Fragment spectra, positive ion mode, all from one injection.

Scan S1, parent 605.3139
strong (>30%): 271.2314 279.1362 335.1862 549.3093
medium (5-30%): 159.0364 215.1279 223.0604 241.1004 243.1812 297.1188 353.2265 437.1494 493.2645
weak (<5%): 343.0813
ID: The ion is C33H51O6P2+. This scan alone may not settle the call. Elutes at 3480 s.

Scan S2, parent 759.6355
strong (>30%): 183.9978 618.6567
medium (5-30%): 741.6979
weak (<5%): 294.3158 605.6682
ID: Best ion formula, uncertain: C43H88N2O6P+. This scan alone may not settle the call. Much of the strong signal is not assigned to this ion. Elutes at 3480 s.

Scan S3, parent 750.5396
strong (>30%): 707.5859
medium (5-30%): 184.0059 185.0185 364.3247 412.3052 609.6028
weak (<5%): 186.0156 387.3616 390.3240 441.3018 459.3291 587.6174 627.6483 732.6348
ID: The ion is C41H78NNaO7P+. This scan alone may not settle the call. Much of the strong signal is not assigned to this ion. Elutes at 3483 s.

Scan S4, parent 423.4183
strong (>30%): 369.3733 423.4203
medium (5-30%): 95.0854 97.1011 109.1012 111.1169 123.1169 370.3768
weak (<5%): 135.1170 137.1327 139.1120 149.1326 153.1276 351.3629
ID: Ranked ion formulas (unconfirmed): C28H55O2+ 0.88. The first would be C28H54O2 as [M+H]+. Under C28H55O2+: fragments: 369.3733 C24H49O2+, 351.3629 C24H47O+, 153.1276 C10H17O+, 149.1326 C11H17+, 139.1120 C9H15O+, 137.1327 C10H17+, 135.1170 C10H15+, 123.1169 C9H15+, 111.1169 C8H15+, 109.1012 C8H13+, 97.1011 C7H13+, 95.0854 C7H11+. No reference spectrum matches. Elutes at 3485 s.

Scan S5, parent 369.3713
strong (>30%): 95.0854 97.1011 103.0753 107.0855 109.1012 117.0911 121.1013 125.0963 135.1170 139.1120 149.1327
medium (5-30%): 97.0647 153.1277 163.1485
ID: Best ion formula, uncertain: C24H49O2+. Elutes at 3485 s.
Peak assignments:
95.0854: C7H11+
97.0647: C6H9O+
97.1011: C7H13+
103.0753: C5H11O2+
107.0855: C8H11+
109.1012: C8H13+
117.0911: C6H13O2+
121.1013: C9H13+
125.0963: C8H13O+
135.1170: C10H15+
139.1120: C9H15O+
149.1327: C11H17+
153.1277: C10H17O+
163.1485: C12H19+

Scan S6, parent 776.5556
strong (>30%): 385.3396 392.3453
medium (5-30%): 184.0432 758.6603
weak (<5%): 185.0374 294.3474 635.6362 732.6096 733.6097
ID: The ion is C45H79NO7P+. This scan alone may not settle the call. Elutes at 3488 s.

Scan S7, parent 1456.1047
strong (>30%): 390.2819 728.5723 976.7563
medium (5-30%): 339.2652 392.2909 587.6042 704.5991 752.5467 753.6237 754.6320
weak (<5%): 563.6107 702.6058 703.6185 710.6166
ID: Best ion formula, uncertain: C82H157N2O14P2+. Another ion of the same compound would help confirm this. Much of the strong signal is not assigned to this ion. Elutes at 3488 s.

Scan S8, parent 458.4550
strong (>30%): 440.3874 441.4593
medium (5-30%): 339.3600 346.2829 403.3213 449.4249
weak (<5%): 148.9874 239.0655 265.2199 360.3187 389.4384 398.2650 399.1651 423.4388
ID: Best ion formula, uncertain: C28H60NO3+. This scan alone may not settle the call. Much of the strong signal is not assigned to this ion. Elutes at 3489 s.

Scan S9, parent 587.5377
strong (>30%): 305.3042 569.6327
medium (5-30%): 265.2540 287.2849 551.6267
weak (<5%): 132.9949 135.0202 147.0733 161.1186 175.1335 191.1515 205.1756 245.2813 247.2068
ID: Best ion formula, uncertain: C39H71O3+. This scan alone may not settle the call. Much of the strong signal is not assigned to this ion. Elutes at 3489 s.

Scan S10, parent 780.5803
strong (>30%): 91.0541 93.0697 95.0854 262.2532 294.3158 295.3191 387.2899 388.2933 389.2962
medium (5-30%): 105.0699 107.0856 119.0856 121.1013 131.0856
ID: Best ion formula, uncertain: C45H81NO7P+. The selected precursor is its M+2 isotope peak. Elutes at 3507 s.

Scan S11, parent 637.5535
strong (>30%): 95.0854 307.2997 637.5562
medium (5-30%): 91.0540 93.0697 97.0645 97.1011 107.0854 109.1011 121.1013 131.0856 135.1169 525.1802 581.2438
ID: Best ion formula, uncertain: C43H73O3+. Elutes at 3514 s.
Peak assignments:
91.0540: C7H7+
93.0697: C7H9+
95.0854: C7H11+
97.0645: C6H9O+
97.1011: C7H13+
107.0854: C8H11+
109.1011: C8H13+
121.1013: C9H13+
131.0856: C10H11+
135.1169: C10H15+
307.2997: C21H39O+
637.5562: precursor

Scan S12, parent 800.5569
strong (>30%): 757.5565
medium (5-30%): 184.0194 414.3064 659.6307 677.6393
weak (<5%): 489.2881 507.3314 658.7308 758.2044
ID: Best ion formula, uncertain: C45H80NNaO7P+. This scan alone may not settle the call. Elutes at 3515 s.

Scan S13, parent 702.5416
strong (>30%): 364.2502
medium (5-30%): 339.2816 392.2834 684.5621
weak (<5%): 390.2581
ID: The ion is C39H77NO7P+. This scan alone may not settle the call. Elutes at 3518 s.

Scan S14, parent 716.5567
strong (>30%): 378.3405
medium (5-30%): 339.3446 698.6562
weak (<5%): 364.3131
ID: The ion is C40H79NO7P+. Likely class: Glycerophospholipids. This scan alone may not settle the call. Elutes at 3524 s.

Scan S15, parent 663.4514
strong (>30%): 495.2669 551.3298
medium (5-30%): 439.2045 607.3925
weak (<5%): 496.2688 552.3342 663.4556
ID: Likely Tris(2,4-di-tert-butylphenyl)phosphate, CC(C)(C)c1ccc(OP(=O)(Oc2ccc(C(C)(C)C)cc2C(C)(C)C)Oc2ccc(C(C)(C)C)cc2C(C)(C)C)c(C(C)(C)C)c1 (C42H63O4P, [M+H]+). Elutes at 3525 s.
Peak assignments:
439.2045: C26H32O4P+
495.2669: C30H40O4P+
551.3298: C34H48O4P+
607.3925: C38H56O4P+
663.4556: precursor
Structure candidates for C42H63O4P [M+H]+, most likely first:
Tris(2,4-di-tert-butylphenyl)phosphate, CC(C)(C)c1ccc(OP(=O)(Oc2ccc(C(C)(C)C)cc2C(C)(C)C)Oc2ccc(C(C)(C)C)cc2C(C)(C)C)c(C(C)(C)C)c1, p=0.82
not listed, p=0.18

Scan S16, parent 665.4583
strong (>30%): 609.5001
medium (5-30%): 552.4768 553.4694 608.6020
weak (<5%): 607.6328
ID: Best ion formula, uncertain: C42H64O4P+. The selected precursor is its M+2 isotope peak. Elutes at 3530 s.

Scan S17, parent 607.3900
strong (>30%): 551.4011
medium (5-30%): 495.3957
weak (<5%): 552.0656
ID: Ion C38H56O4P+, likely [M+H]+ of C38H55O4P; structure open. This scan alone may not settle the call. Elutes at 3530 s.
Structure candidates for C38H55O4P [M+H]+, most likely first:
CC(C)(C)c1ccc(OP(=O)(Oc2ccc(C(C)(C)C)cc2C(C)(C)C)Oc2ccc(C(C)(C)C)cc2C(C)(C)C)cc1 (in silico), p=0.11
(2-tert-butylphenyl) bis(2,4-ditert-butylphenyl) phosphate, CC(C)(C)c1ccc(OP(=O)(Oc2ccccc2C(C)(C)C)Oc2ccc(C(C)(C)C)cc2C(C)(C)C)c(C(C)(C)C)c1, p=0.05
not listed, p=0.84

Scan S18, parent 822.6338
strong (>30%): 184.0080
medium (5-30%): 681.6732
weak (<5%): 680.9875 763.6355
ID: Best ion formula, uncertain: C48H89NO7P+. This scan alone may not settle the call. Elutes at 3531 s.

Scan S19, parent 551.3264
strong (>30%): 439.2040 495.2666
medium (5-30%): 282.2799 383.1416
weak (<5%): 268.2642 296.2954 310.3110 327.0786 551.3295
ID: Tentatively bis(2,4-ditert-butylphenyl) phenyl phosphate, CC(C)(C)c1ccc(OP(=O)(Oc2ccccc2)Oc2ccc(C(C)(C)C)cc2C(C)(C)C)c(C(C)(C)C)c1 (C34H47O4P, [M+H]+). Elutes at 3533 s.
Peak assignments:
383.1416: C22H24O4P+
439.2040: C26H32O4P+
495.2666: C30H40O4P+
551.3295: precursor
Structure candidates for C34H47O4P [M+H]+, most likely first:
bis(2,4-ditert-butylphenyl) phenyl phosphate, CC(C)(C)c1ccc(OP(=O)(Oc2ccccc2)Oc2ccc(C(C)(C)C)cc2C(C)(C)C)c(C(C)(C)C)c1, p=0.55
not listed, p=0.45

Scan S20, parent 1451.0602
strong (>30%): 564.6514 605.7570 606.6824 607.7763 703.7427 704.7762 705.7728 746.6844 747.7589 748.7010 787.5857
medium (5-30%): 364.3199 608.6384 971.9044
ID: Best ion formula, uncertain: C79H154NO17P2+. This scan alone may not settle the call. Much of the strong signal is not assigned to this ion. Elutes at 3538 s.

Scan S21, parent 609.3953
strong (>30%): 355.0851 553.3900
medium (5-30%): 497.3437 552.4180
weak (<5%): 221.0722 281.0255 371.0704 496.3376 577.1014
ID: Best ion formula, uncertain: C38H56O4P+. The selected precursor is its M+2 isotope peak. Elutes at 3539 s.

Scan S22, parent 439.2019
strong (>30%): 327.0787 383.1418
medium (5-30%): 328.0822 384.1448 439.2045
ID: Ion C26H32O4P+, likely [M+H]+ of C26H31O4P; structure open. Elutes at 3541 s.
Peak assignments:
327.0787: C18H16O4P+
383.1418: C22H24O4P+
439.2045: precursor
Structure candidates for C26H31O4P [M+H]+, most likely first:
bis(4-tert-butylphenyl) phenyl phosphate, CC(C)(C)c1ccc(OP(=O)(Oc2ccccc2)Oc2ccc(C(C)(C)C)cc2)cc1, p=0.30
bis(2-tert-butylphenyl) phenyl phosphate, CC(C)(C)c1ccccc1OP(=O)(Oc1ccccc1)Oc1ccccc1C(C)(C)C, p=0.12
(2,4-ditert-butylphenyl) diphenyl phosphate, CC(C)(C)c1ccc(OP(=O)(Oc2ccccc2)Oc2ccccc2)c(C(C)(C)C)c1, p=0.03
not listed, p=0.55

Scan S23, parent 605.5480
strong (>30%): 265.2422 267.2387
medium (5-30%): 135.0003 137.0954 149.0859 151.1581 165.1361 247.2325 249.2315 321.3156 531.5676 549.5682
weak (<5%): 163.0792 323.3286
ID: The ion is C39H73O4+. This scan alone may not settle the call. Elutes at 3544 s.

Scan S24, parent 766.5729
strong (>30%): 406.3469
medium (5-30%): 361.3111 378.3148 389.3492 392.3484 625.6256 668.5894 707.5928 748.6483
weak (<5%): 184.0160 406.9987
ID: Best ion formula, uncertain: C44H81NO7P+. This scan alone may not settle the call. Elutes at 3552 s.
Peak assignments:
361.3111: C24H41O2+
406.3469: C29H44N+

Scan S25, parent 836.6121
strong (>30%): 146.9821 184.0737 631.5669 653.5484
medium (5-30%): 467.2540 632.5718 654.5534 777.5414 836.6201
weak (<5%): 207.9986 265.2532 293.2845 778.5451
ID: Ion C46H88NNaO8P+, likely [M+Na]+ of C46H88NO8P; structure open. This scan alone may not settle the call. Elutes at 3553 s.
Peak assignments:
146.9821: C2H5NaO4P+
467.2540: C23H41NaO6P+
631.5669: C41H75O4+
777.5414: C43H79NaO8P+
836.6201: precursor

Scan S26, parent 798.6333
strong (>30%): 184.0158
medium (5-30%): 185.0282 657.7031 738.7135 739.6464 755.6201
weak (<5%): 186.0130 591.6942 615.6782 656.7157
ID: Best ion formula, uncertain: C46H89NO7P+. This scan alone may not settle the call. Elutes at 3559 s.
Peak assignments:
184.0158: C7H7NO3P+

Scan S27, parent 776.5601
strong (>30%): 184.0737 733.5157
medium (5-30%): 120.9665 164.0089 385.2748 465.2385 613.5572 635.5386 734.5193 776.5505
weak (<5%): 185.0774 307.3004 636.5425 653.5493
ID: Best ion formula, uncertain: C45H79NO7P+. This scan alone may not settle the call. Elutes at 3560 s.
Peak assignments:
184.0737: C5H15NO4P+
307.3004: C21H39O+
385.2748: C25H37O3+
613.5572: C41H73O3+
733.5157: C43H74O7P+
776.5505: precursor

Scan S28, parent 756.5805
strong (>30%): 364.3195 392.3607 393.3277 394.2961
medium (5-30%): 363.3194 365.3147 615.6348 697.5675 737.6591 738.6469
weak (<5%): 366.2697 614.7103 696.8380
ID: Best ion formula, uncertain: C43H81NO7P+. The selected precursor is its M+2 isotope peak. Elutes at 3563 s.

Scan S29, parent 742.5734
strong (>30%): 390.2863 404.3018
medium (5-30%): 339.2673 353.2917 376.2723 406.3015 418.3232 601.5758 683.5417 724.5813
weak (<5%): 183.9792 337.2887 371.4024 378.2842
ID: Best ion formula, uncertain: C42H81NO7P+. This scan alone may not settle the call. Elutes at 3567 s.

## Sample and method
Source: Homo sapiens
Acquired on: LTQ Orbitrap Velos
Preparation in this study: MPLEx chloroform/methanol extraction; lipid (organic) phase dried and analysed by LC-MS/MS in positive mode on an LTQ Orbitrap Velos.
Treatment: mock infection
Material: Calu-3 2B4 cells
Method: lipidomics, positive mode
Time: 12 hours
Title: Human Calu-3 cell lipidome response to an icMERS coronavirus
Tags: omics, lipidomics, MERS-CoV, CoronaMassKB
